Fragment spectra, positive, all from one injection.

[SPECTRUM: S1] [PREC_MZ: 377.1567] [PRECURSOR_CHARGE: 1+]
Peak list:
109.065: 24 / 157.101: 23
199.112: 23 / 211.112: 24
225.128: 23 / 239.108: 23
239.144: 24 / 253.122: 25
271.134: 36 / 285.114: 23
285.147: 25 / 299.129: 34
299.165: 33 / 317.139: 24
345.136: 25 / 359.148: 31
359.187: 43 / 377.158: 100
Ion formula probably C18H26NaO7+. Another ion of the same compound would help confirm this. (p = 0.87). Elutes at 250 s.
Assigned peaks: 377.158 C18H26NaO7+ (precursor); 359.148 C18H24NaO6+ (loss of H2O); 299.129 C18H19O4+ (loss of H7NaO3); 285.147 C16H22NaO3+ (loss of C2H4O4); 285.114 C17H17O4+ (loss of CH9NaO3); 271.134 C17H19O3+; 253.122 C17H17O2+; 239.144 C17H19O+; 239.108 C16H15O2+; 225.128 C16H17O+; 211.112 C15H15O+; 199.112 C14H15O+; 157.101 C12H13+; 109.065 C7H9O+

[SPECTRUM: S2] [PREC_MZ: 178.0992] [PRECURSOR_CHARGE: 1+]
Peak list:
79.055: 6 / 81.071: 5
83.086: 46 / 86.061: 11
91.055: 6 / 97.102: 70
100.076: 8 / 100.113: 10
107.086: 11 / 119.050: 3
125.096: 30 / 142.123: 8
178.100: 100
Tentatively 8-chlorooctanamide, NC(=O)CCCCCCCCl (C8H16ClNO, [M+H]+). (p = 0.64). Elutes at 250 s.
Assigned peaks: 178.100 C8H17ClNO+ (precursor); 142.123 C8H16NO+ (loss of HCl); 100.113 C6H14N+ (loss of C2H3ClO); 100.076 C5H10NO+ (loss of C3H7Cl); 97.102 C7H13+ (loss of CH4ClNO); 86.061 C4H8NO+ (loss of C4H9Cl); 83.086 C6H11+ (loss of C2H6ClNO); 81.071 C6H9+ (loss of C2H8ClNO); 79.055 C6H7+ (loss of C2H10ClNO)
Chance of each structure for C8H16ClNO [M+H]+: 8-chlorooctanamide, NC(=O)CCCCCCCCl, p=64%; something else, p=36%

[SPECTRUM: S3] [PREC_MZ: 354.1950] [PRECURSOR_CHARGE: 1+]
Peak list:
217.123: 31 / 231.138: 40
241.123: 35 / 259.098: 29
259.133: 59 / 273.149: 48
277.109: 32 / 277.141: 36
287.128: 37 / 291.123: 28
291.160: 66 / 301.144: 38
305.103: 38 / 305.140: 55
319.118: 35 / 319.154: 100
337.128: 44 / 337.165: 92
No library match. Formula: undetermined. Elutes at 251 s.

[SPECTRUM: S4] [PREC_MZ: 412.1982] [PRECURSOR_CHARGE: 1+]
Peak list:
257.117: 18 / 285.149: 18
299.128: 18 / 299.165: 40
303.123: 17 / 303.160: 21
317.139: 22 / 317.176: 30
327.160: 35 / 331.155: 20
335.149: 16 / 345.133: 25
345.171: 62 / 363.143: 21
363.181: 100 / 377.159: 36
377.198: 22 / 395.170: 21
Ion C20H30NO8+, likely [M+NH4]+ of C20H26O8; structure open. (p = 0.94). Elutes at 253 s.
Assigned peaks: 395.170 C20H27O8+ (loss of NH3); 377.159 C20H25O7+ (loss of H2O + NH3); 345.133 C19H21O6+ (loss of CH9NO2); 335.149 C18H23O6+ (loss of C2H7NO2); 331.155 C19H23O5+ (loss of CH7NO3); 317.176 C19H25O4+ (loss of CH5NO4); 317.139 C18H21O5+ (loss of C2H9NO3); 303.160 C18H23O4+; 303.123 C17H19O5+; 299.165 C19H23O3+; 299.128 C18H19O4+; 285.149 C18H21O3+

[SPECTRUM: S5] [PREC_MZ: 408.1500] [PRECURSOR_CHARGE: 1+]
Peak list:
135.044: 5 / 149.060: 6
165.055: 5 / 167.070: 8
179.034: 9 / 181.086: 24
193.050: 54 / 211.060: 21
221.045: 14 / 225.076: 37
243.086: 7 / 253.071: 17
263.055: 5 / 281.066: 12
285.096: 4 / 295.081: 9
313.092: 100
Ion formula probably C16H26NO11+. (p = 0.60). Elutes at 254 s.
Assigned peaks: 313.092 C14H17O8+ (loss of C2H9NO3); 295.081 C14H15O7+; 281.066 C13H13O7+; 263.055 C13H11O6+; 225.076 C11H13O5+; 221.045 C11H9O5+; 211.060 C10H11O5+; 193.050 C10H9O4+; 181.086 C10H13O3+; 179.034 C9H7O4+; 167.070 C9H11O3+; 165.055 C9H9O3+; 149.060 C9H9O2+; 135.044 C8H7O2+

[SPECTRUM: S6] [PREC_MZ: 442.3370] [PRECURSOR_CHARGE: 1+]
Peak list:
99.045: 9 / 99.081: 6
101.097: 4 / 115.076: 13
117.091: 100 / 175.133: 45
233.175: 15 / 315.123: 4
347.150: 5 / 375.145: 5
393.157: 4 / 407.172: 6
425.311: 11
Likely PPG (7), CC(O)COC(C)COC(C)COC(C)COC(C)COC(C)COC(C)CO or a close isomer (C21H44O8, [M+NH4]+). (p = 0.76). Elutes at 254 s.
Assigned peaks: 425.311 C21H45O8+ (loss of NH3); 233.175 C12H25O4+; 175.133 C9H19O3+; 117.091 C6H13O2+; 115.076 C6H11O2+; 101.097 C6H13O+; 99.081 C6H11O+; 99.045 C5H7O2+
Chance of each structure for C21H44O8 [M+NH4]+: PPG (7), CC(O)COC(C)COC(C)COC(C)COC(C)COC(C)COC(C)CO, p=10%; something else, p=90%

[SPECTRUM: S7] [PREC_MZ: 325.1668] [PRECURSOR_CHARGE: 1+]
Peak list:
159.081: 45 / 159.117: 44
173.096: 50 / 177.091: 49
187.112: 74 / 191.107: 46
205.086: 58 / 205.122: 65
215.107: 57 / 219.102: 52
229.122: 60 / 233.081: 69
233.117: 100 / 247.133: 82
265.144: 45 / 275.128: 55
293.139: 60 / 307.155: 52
Ion C17H25O6+, likely [M+H]+ of C17H24O6; structure open. (p = 0.80). Elutes at 259 s.
Assigned peaks: 307.155 C17H23O5+ (loss of H2O); 293.139 C16H21O5+ (loss of CH4O); 275.128 C16H19O4+ (loss of CH6O2); 265.144 C15H21O4+ (loss of C2H4O2); 247.133 C15H19O3+ (loss of C2H6O3); 233.117 C14H17O3+ (loss of C3H8O3); 229.122 C15H17O2+ (loss of C2H8O4); 219.102 C13H15O3+; 215.107 C14H15O2+; 205.122 C13H17O2+; 205.086 C12H13O3+; 191.107 C12H15O2+; 187.112 C13H15O+; 177.091 C11H13O2+; 173.096 C12H13O+; 159.117 C12H15+; 159.081 C11H11O+

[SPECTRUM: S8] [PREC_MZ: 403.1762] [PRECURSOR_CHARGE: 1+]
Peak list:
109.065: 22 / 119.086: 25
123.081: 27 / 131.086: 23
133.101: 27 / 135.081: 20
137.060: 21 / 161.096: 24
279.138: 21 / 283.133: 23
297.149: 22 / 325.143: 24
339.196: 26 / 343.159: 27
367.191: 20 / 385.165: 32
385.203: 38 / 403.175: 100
Ion formula C22H27O7+; adduct and structure open. (p = 0.97). Elutes at 261 s.
Assigned peaks: 403.175 C22H27O7+ (precursor); 385.165 C22H25O6+ (loss of H2O); 325.143 C20H21O4+ (loss of C2H6O3); 297.149 C19H21O3+; 279.138 C19H19O2+; 161.096 C11H13O+; 137.060 C8H9O2+; 135.081 C9H11O+; 133.101 C10H13+; 131.086 C10H11+; 123.081 C8H11O+; 119.086 C9H11+; 109.065 C7H9O+

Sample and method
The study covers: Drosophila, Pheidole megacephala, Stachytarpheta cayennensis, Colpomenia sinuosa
Mass spectrometer: Q Exactive
Method: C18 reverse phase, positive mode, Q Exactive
Latitude and longitude as deposited: 21.64 N, 158.06 W
Extract: methanol (100%)
Material: seawater dissolved organic matter
Project: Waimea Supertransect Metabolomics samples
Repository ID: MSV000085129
